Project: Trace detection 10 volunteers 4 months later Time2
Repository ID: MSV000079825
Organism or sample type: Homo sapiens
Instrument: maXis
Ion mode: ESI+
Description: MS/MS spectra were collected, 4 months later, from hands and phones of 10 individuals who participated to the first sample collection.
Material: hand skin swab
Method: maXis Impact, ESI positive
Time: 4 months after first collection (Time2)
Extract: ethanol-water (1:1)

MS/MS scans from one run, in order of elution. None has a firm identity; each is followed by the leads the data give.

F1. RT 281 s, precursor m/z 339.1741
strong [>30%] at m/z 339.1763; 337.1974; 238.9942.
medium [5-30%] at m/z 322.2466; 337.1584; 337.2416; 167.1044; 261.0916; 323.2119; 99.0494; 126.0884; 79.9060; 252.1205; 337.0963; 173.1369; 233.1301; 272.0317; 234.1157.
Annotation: Best ion formula, uncertain: C16H28NaO6+. Another ion of the same compound would help confirm this. Much of the strong signal is not assigned to this ion.

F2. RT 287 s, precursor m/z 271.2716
strong [>30%] at m/z 271.2726 [precursor]; 240.2316 [C15H30NO+].
medium [5-30%] at m/z 254.2475 [C16H32NO+]; 241.2321; 254.2102; 220.1013; 244.0641; 250.2088; 123.1157 [C9H15+]; 191.1739; 224.0339; 242.2398.
weak [<5%] at m/z 255.2573; 247.1425; 253.9850; 245.0663; 242.7289; 93.0866.
Annotation: Best ion formula, uncertain: C16H35N2O+. This scan alone may not settle the call.

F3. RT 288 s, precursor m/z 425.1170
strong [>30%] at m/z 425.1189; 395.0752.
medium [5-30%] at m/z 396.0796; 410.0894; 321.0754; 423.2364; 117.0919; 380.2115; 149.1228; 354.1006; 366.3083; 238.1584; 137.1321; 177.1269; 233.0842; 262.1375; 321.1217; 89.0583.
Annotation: Best ion formula, uncertain: C21H22NaO8+. This scan alone may not settle the call.

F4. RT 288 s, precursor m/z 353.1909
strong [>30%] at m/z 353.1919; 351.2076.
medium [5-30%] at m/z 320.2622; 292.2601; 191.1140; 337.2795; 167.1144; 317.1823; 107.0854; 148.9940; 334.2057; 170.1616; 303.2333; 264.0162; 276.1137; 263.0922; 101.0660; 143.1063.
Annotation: Best ion formula, uncertain: C17H30NaO6+. Another ion of the same compound would help confirm this. Much of the strong signal is not assigned to this ion.

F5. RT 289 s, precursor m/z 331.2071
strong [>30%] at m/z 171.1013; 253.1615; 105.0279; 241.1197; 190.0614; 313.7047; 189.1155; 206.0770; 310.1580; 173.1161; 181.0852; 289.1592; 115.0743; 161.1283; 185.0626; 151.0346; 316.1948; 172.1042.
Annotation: Best ion formula, uncertain: C17H31O6+. This scan alone may not settle the call. Much of the strong signal is not assigned to this ion.

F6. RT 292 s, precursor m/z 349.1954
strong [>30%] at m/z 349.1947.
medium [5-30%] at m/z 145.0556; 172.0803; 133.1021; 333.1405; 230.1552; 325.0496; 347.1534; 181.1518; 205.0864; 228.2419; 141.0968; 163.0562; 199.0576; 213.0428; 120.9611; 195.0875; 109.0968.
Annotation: Best ion formula, uncertain: C18H30NaO5+. Another ion of the same compound would help confirm this.

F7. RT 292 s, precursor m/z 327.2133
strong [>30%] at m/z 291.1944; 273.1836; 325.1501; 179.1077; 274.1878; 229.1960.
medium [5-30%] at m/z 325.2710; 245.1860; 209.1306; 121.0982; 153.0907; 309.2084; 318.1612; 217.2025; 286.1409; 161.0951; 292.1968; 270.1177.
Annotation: Best ion formula, uncertain: C18H31O5+. This scan alone may not settle the call. Much of the strong signal is not assigned to this ion.

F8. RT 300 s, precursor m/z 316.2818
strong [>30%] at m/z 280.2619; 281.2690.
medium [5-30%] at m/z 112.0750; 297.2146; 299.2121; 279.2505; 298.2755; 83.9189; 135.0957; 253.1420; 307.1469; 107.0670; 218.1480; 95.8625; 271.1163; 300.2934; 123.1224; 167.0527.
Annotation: Best ion formula, uncertain: C18H38NO3+. This scan alone may not settle the call. Much of the strong signal is not assigned to this ion.

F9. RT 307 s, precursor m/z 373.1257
strong [>30%] at m/z 343.0809 [C18H15O7+]; 373.1291 [precursor]; 254.2468; 358.1067.
medium [5-30%] at m/z 271.0601 [C15H11O5+]; 148.9868; 255.2490; 325.0741 [C18H13O6+]; 300.0649; 345.0835; 315.0833 [C17H15O6+]; 331.1535; 344.0836; 366.1790; 297.0756 [C17H13O5+]; 332.1569; 371.4420; 359.1113.
Annotation: Likely formula C20H20O7 ([M+H]+, ion C20H21O7+).
Candidates for C20H20O7 [M+H]+, with the chance of each: Auranetin, COc1ccc(-c2oc3c(OC)c(OC)c(OC)cc3c(=O)c2OC)cc1: 19%; Tangeritin, COc1ccc(-c2cc(=O)c3c(OC)c(OC)c(OC)c(OC)c3o2)cc1: 13%; other: 68%

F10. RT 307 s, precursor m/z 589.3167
strong [>30%] at m/z 227.1276 [C12H19O4+]; 171.1007 [C9H15O3+]; 401.2154 [C20H33O8+]; 383.2066 [C20H31O7+]; 553.2939 [C29H45O10+]; 415.2299 [C21H35O8+]; 213.1137 [C11H17O4+]; 397.2188 [C21H33O7+]; 571.3095 [C29H47O11+]; 189.1096; 402.2153.
medium [5-30%] at m/z 125.0952 [C8H13O+]; 554.3123; 228.1342; 589.3230 [precursor]; 365.2000; 416.2339; 384.2039.
Annotation: Best ion formula, uncertain: C29H49O12+.

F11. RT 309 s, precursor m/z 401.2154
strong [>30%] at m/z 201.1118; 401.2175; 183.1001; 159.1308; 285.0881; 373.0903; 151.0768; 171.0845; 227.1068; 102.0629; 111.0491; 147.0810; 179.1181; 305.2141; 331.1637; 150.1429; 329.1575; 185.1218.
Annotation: Best ion formula, uncertain: C20H33O8+. This scan alone may not settle the call. Much of the strong signal is not assigned to this ion.

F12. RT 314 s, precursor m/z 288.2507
strong [>30%] at m/z 288.2528 [precursor]; 106.0854 [C4H12NO2+].
medium [5-30%] at m/z 88.0747 [C4H10NO+]; 227.1987 [C14H27O2+]; 107.0887; 109.1021 [C8H13+]; 183.1746 [C12H23O+].
weak [<5%] at m/z 228.2049; 270.2343; 108.0889; 211.1503; 95.1060; 167.1094; 269.2256; 97.1020 [C7H13+]; 151.1518; 95.0828; 180.9644.
Annotation: [M+H]+ of C16H33NO3; probably Lauryl diethanolamide, CCCCCCCCCCCC(=O)N(CCO)CCO or a near isomer. This scan alone may not settle the call.
Candidates for C16H33NO3 [M+H]+, with the chance of each: Lauryl diethanolamide, CCCCCCCCCCCC(=O)N(CCO)CCO: 49%; other: 51%

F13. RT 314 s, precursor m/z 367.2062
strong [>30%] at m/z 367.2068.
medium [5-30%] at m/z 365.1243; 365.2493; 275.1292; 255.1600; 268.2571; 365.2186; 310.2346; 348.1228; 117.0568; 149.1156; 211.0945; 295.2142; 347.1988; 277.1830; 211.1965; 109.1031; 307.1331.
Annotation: Best ion formula, uncertain: C18H32NaO6+. Another ion of the same compound would help confirm this.

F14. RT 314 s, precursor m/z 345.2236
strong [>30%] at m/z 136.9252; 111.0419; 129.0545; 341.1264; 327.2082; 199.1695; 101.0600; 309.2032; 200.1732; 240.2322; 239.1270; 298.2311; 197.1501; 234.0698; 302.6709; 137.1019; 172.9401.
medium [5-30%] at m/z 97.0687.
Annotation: Best ion formula, uncertain: C18H33O6+. This scan alone may not settle the call. Much of the strong signal is not assigned to this ion.

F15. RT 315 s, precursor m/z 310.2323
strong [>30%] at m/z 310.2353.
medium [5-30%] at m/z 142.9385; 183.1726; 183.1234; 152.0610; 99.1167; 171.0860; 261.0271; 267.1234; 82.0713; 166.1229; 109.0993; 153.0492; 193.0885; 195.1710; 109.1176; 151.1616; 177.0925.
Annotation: Best ion formula, uncertain: C16H33NNaO3+. Another ion of the same compound would help confirm this.
